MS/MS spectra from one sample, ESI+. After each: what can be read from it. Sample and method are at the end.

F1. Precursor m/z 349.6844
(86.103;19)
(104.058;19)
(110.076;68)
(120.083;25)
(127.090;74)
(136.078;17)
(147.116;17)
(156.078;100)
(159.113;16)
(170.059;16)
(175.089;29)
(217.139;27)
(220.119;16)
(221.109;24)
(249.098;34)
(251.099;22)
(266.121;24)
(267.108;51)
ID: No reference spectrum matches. No confident formula. Eluted at 2.7 min.

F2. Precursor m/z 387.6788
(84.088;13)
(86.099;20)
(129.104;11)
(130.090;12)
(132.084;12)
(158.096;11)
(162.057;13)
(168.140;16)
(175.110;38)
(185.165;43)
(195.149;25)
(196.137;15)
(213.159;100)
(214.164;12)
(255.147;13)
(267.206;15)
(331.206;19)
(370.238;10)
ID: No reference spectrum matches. No confident formula. Fragments with one fitting formula: 168.140 C10H18NO+. Eluted at 2.9 min.

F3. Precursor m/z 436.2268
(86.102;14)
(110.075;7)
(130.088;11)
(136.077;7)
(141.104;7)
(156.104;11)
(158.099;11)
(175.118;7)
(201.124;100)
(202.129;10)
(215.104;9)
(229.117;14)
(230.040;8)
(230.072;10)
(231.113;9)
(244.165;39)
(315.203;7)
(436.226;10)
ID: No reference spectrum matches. No confident formula. Fragments with one fitting formula: 141.104 C7H13N2O+, 136.077 C8H10NO+. Eluted at 2.9 min.

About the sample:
Organism: Mus musculus
Mass spectrometer: maXis 4G
Study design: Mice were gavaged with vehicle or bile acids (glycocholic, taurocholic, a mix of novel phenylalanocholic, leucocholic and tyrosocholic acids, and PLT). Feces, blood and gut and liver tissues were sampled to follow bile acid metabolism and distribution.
Extract: methanol-water (7:3)
Treatment: taurocholic acid gavage
Material: feces
Time: time point 1
Project: Bile acids gavage experiment
